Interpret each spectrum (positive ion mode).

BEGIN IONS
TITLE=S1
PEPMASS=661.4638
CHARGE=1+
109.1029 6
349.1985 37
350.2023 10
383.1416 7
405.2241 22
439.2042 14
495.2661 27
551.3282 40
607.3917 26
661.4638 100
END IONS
Best ion formula, uncertain: C37H66NaO8+. It comes off at 381 s.

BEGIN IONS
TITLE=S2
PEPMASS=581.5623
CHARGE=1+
88.0762 9 C4H10NO+
282.2789 100 C18H36NO+
283.2853 23
325.3212 38 C20H41N2O+
326.3114 12
326.3405 5
343.3317 23 C20H43N2O2+
344.3342 6
563.5509 10 C36H71N2O2+ (loss of H2O)
564.5547 7
END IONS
[M+H]+ of C36H72N2O3; a weak lead is CCCCCCCCCCCCCCCC(=O)NCCN(CCO)C(=O)CCCCCCCCCCCCCCC or something close to it. Class: Fatty Acyls. Confidence 0.58. It comes off at 386 s.
Candidates for C36H72N2O3 [M+H]+, with the chance of each: CCCCCCCCCCCCCCCC(=O)NCCN(CCO)C(=O)CCCCCCCCCCCCCCC: 58%; not listed: 42%

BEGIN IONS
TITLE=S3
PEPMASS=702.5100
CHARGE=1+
81.0705 19 C6H9+
93.0713 13
95.0861 26 C7H11+
109.1016 15 C8H13+
121.1015 12 C9H13+
169.0262 13 C4H10O5P+
283.2684 17
573.4875 100 C37H65O4+
574.4907 51
575.5011 19
END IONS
Best ion formula, uncertain: C38H73NO8P+. Confidence 0.68. It comes off at 403 s.
Candidates for C38H69O8P [M+NH4]+, with the chance of each: CCC=CCC=CCC=CCCCCCCCC(=O)OC(COC(=O)CCCCCCCCCCCCCCC)COP(=O)(O)OC: 13%; not listed: 87%

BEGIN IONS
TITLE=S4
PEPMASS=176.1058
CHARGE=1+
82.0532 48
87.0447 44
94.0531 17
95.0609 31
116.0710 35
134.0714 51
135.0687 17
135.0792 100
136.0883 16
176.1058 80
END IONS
Low-mass fragments fit 134.0714 C7H8N3+. It comes off at 397 s.

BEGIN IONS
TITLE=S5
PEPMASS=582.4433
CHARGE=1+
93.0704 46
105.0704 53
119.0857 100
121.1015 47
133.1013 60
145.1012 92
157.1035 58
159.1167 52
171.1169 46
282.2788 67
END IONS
Low-mass fragments fit 171.1169 C13H15+, 159.1167 C12H15+, 145.1012 C11H13+, 133.1013 C10H13+, 121.1015 C9H13+, 119.0857 C9H11+, 105.0704 C8H9+, 93.0704 C7H9+. It comes off at 390 s.

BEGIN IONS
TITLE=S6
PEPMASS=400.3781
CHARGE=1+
81.0712 3
95.0872 3
311.2605 5
311.2942 100 C20H39O2+ (loss of C4H11NO)
312.2648 2
312.2974 29
313.3055 3
400.3783 24 C24H50NO3+ (precursor)
END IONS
Best ion formula, uncertain: C24H50NO3+. This scan alone may not settle the call. Confidence 0.84. It comes off at 395 s.
Candidates for C24H50NO3 [M]+, with the chance of each: 2-hydroxyethyl-dimethyl-(2-octadecanoyloxyethyl)azanium, CCCCCCCCCCCCCCCCCC(=O)OCC[N+](C)(C)CCO: 33%; not listed: 67%

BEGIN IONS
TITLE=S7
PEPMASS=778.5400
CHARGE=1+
86.0969 48 C5H12N+
91.0584 18
146.9817 100 C2H5NaO4P+
184.0734 71
262.2529 39 C18H32N+
595.4698 43
596.4698 22
597.4822 20
719.4624 25 C39H69NaO8P+ (loss of C3H9N)
778.5334 27 C42H78NNaO8P+ (precursor)
END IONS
C42H78NNaO8P+; most likely C42H78NO8P as [M+Na]+. No structure assigned. Class: Glycerophospholipids. Confidence 0.89. It comes off at 383 s.

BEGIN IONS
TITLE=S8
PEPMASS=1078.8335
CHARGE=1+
85.1017 13 C6H13+
97.1016 10 C7H13+
105.0009 100 C3H5O2S+
111.1171 9 C8H15+
123.0112 8 C3H7O3S+
273.1884 6 C15H29O2S+
291.1995 6 C15H31O3S+
345.2090 12 C18H33O4S+
531.4071 18
532.4112 7
END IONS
Likely CCCCCCCCCCCCOC(=O)CCSCCC(=O)OCCCCCCC(O)CCCCC or a close isomer (C30H58O5S, [2M+NH4]+). Another ion of the same compound would help confirm this. Confidence 0.82. It comes off at 398 s.

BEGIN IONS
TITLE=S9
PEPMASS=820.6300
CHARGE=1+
81.0712 5
93.0710 2 C7H9+
95.0870 6
109.1020 3 C8H13+
121.1023 2 C9H13+
158.0833 4
283.2630 14 C18H35O2+
335.2581 12 C21H35O3+
803.6125 5
820.6271 100 C48H86NO9+ (precursor)
END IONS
Best ion formula, uncertain: C48H86NO9+. Confidence 0.51. It comes off at 386 s.

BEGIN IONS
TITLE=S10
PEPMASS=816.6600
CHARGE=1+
81.0704 25 C6H9+
93.0704 19 C7H9+
95.0860 26 C7H11+
107.0859 23 C8H11+
109.1027 22
120.9970 21
121.1018 15 C9H13+
151.0753 100 C9H11O2+
508.2090 29
636.5891 15
END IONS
Best ion formula, uncertain: C46H90NO10+. This scan alone may not settle the call. Confidence 0.73. It comes off at 385 s.

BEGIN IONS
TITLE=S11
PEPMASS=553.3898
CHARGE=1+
263.1981 5 C15H28NaO2+
313.1806 100 C15H30NaO3S+
314.1838 20
315.1779 4
553.3898 49 C30H58NaO5S+ (precursor)
END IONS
C30H58NaO5S+; most likely C30H58O5S as [M+Na]+. No structure assigned. Confidence 0.71. It comes off at 397 s.
Candidates for C30H58O5S [M+Na]+, with the chance of each: Didodecyl 3,3'-sulphinylbispropionate, CCCCCCCCCCCCOC(=O)CC[S+]([O-])CCC(=O)OCCCCCCCCCCCC: 37%; not listed: 63%

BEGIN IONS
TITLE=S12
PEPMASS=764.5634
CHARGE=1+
81.0713 2
83.0866 1 C6H11+
95.0871 1
151.0775 2
348.2935 2
482.3078 3 C24H45NNaO7+
483.3213 1 C26H45NO7+•
575.5023 3
576.5188 2 C33H70NO6+
764.5644 100 C42H79NNaO9+ (precursor)
END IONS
Likely the lipid HexCer 36:2;O3 (C42H79NO9, [M+Na]+). This scan alone may not settle the call. Confidence 0.76. It comes off at 407 s.

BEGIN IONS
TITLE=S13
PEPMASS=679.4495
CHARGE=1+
437.1877 59 C26H30O4P+
439.2020 39
493.2504 97 C30H38O4P+
495.2654 51 C30H40O4P+
549.3127 100 C34H46O4P+
550.3185 41
601.4644 54
605.3746 100 C38H54O4P+ (loss of C4H10O)
661.4385 84 C42H62O4P+ (loss of H2O)
662.4429 48
END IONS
C42H64O5P+; most likely C42H63O5P as [M+H]+. No structure assigned. This scan alone may not settle the call. Confidence 0.73. It comes off at 395 s.

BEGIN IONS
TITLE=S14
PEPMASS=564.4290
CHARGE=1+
85.1017 6 C6H13+
97.1017 5 C7H13+
102.9852 24 C3H3O2S+
111.1171 4 C8H15+
120.9956 100 C3H5O3S+
121.9994 3
122.9914 3
193.0166 17 C6H9O5S+
211.0270 9 C6H11O6S+
289.1830 5 C15H29O3S+
END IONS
C30H62NO6S+; most likely C30H58O6S as [M+NH4]+. No structure assigned. Confidence 0.82. It comes off at 394 s.
Candidates for C30H58O6S [M+NH4]+, with the chance of each: Propanoic acid, 3,3'-sulfonylbis-, didodecyl ester, CCCCCCCCCCCCOC(=O)CCS(=O)(=O)CCC(=O)OCCCCCCCCCCCC: 46%; not listed: 54%

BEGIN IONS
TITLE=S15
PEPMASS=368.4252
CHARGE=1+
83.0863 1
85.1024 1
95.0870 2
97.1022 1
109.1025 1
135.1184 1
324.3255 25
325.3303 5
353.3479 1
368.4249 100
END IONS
Best ion formula, uncertain: C25H54N+. This scan alone may not settle the call. It comes off at 385 s.

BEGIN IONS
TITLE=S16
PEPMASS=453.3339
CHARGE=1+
187.0366 100 C9H8NaO3+
188.0398 12
453.3334 26 C28H46NaO3+ (precursor)
END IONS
Best ion formula, uncertain: C28H46NaO3+. Another ion of the same compound would help confirm this. Confidence 0.89. It comes off at 401 s.

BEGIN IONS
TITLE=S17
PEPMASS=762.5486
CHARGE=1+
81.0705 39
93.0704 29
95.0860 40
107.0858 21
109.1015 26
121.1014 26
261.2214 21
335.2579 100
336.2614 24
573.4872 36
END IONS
Low-mass fragments fit 121.1014 C9H13+, 109.1015 C8H13+, 107.0858 C8H11+, 95.0860 C7H11+, 93.0704 C7H9+, 81.0705 C6H9+. It comes off at 384 s.

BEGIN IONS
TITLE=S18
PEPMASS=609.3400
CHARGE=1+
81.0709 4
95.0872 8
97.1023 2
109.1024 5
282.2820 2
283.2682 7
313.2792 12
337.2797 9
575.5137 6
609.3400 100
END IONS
Best ion formula, uncertain: C34H50NaO8+. It comes off at 408 s.

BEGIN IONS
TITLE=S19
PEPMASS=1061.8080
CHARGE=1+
77.0062 5 C2H5OS+
85.1017 13 C6H13+
97.1016 11 C7H13+
105.0008 100 C3H5O2S+
111.1171 9 C8H15+
123.0112 8 C3H7O3S+
273.1880 7 C15H29O2S+
291.1984 6 C15H31O3S+
345.2091 14 C18H33O4S+
531.4075 12
END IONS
Best ion formula, uncertain: C60H117O10S2+. Confidence 0.58. It comes off at 398 s.
Candidates for C30H58O5S [2M+H]+, with the chance of each: Didodecyl 3,3'-sulphinylbispropionate, CCCCCCCCCCCCOC(=O)CC[S+]([O-])CCC(=O)OCCCCCCCCCCCC: 30%; not listed: 70%

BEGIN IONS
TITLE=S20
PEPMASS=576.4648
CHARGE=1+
77.0062 5 C2H5OS+
85.1017 14 C6H13+
97.1016 11 C7H13+
105.0009 100 C3H5O2S+
111.1172 8 C8H15+
123.0113 9 C3H7O3S+
273.1882 5 C15H29O2S+
291.1985 5 C15H31O3S+
345.2094 11
531.4084 8 C30H59O5S+ (loss of C2H7N)
END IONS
C32H66NO5S+; most likely C32H62O5S as [M+NH4]+. No structure assigned. Class: Carboxylic acids and derivatives. Confidence 0.81. It comes off at 397 s.
Candidates for C32H62O5S [M+NH4]+, with the chance of each: CCCCCCCCCCCCCCOC(=O)CCS(=O)CCC(=O)OCCCCCCCCCCCC (in silico): 19%; not listed: 81%

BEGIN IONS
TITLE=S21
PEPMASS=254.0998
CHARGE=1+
86.0606 3
87.0446 59 C4H7O2+
88.0488 2
101.0602 4 C5H9O2+
172.0967 100 C8H14NO3+ (loss of C2H3NaO2)
173.1003 11
186.1125 6 C9H16NO3+ (loss of CHNaO2)
194.0789 5 C8H13NNaO3+ (loss of C2H4O2)
254.0994 15 C10H17NNaO5+ (precursor)
END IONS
[M+Na]+ of C10H17NO5; best candidate, uncertain: 2-[acetyl(2-acetyloxyethyl)amino]ethyl acetate, CC(=O)OCCN(CCOC(C)=O)C(C)=O. Confidence 0.65. It comes off at 394 s.
Candidates for C10H17NO5 [M+Na]+, with the chance of each: 2-[acetyl(2-acetyloxyethyl)amino]ethyl acetate, CC(=O)OCCN(CCOC(C)=O)C(C)=O: 65%; not listed: 35%

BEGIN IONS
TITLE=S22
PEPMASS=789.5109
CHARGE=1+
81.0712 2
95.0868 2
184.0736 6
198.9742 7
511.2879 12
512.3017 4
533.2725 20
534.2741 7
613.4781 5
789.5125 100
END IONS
Mass differences fit C6H8O6 to 613.4781. It comes off at 400 s.

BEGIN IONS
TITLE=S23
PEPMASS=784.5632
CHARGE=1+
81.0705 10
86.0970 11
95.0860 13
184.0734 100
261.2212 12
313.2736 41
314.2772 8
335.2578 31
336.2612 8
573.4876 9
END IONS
Low-mass fragments fit 95.0860 C7H11+, 86.0970 C5H12N+, 81.0705 C6H9+. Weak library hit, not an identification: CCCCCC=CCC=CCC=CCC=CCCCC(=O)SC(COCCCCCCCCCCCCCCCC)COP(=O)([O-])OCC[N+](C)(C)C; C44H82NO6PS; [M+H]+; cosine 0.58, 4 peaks. It comes off at 398 s.

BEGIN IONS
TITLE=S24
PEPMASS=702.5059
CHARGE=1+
81.0704 19 C6H9+
85.1026 10
93.0705 12 C7H9+
95.0861 22 C7H11+
107.0871 10
109.1015 15 C8H13+
121.1027 12
573.4874 100 C37H65O4+
574.4919 50
575.5016 18
END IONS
[M+NH4]+ of C38H69O8P; a weak lead is CCC=CCC=CCC=CCCCCCCCC(=O)OC(COC(=O)CCCCCCCCCCCCCCC)COP(=O)(O)OC or something close to it. This scan alone may not settle the call. Confidence 0.57. It comes off at 383 s.
Candidates for C38H69O8P [M+NH4]+, with the chance of each: CCC=CCC=CCC=CCCCCCCCC(=O)OC(COC(=O)CCCCCCCCCCCCCCC)COP(=O)(O)OC: 57%; CCC=CCC=CCC=CCCCCCCCC(=O)OCC(COP(=O)(O)OC)OC(=O)CCCCCCCCCCCCCCC (in silico): 4%; not listed: 39%

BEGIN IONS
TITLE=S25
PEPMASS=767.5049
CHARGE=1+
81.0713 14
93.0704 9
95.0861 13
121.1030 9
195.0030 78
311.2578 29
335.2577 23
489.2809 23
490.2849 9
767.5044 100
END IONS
Low-mass fragments fit 95.0861 C7H11+, 93.0704 C7H9+. It comes off at 384 s.

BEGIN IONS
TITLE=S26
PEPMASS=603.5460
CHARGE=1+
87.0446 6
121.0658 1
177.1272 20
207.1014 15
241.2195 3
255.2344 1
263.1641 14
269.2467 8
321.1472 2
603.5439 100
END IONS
Composition C36H72N2NaO3+; not identified further. Another ion of the same compound would help confirm this. It comes off at 386 s.

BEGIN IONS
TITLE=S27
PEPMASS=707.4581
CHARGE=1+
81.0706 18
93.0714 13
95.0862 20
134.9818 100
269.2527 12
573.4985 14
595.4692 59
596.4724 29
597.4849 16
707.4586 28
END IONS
Low-mass fragments fit 95.0862 C7H11+, 81.0706 C6H9+. It comes off at 404 s.

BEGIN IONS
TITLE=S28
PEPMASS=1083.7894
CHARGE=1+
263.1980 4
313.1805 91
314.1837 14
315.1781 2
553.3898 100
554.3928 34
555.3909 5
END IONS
Composition C60H116NaO10S2+; not identified further. Another ion of the same compound would help confirm this. Some main peaks are unassigned, so the spectrum may be mixed. It comes off at 398 s.

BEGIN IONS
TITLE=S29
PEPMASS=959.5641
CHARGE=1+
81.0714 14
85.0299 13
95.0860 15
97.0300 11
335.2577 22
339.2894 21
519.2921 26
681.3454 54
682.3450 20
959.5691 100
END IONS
Low-mass fragments fit 95.0860 C7H11+. It comes off at 404 s.

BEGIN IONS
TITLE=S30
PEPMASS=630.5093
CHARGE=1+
79.0548 18 C6H7+
81.0705 38 C6H9+
93.0704 29 C7H9+
95.0861 51 C7H11+
107.0871 18
109.1015 30 C8H13+
121.1015 26 C9H13+
135.1188 19
335.2578 100 C21H35O3+
336.2611 27
END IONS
Best ion formula, uncertain: C39H68NO5+. It comes off at 405 s.

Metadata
Organism or sample type: Zea mays
Instrument: Q-Exactive
Method: Q-Exactive LC-MS/MS
Health: infected
Project: 3D-Maize I
